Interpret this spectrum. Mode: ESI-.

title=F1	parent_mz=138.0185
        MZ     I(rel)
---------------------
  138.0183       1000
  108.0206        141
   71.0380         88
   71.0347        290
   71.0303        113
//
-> Reads as inorganic or metal-containing ion. This scan alone may not settle the call. Estimated probability 0.78. tR 40.9 min. Collision energy 21.5.

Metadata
Organism: Solanum lycopersicum
Instrument: Thermo Q Exactive Plus Orbitrap
Run details: material: roots; extract: isopropanol/chloroform/methanol lipid extraction; method: C30 reversed phase, negative mode; treatment: control (no waterlogging); strain: Moneymaker; chromatography: Reversed phase; Thermo Accucore C30 (150 x 2.1mm,2.6um)
Title: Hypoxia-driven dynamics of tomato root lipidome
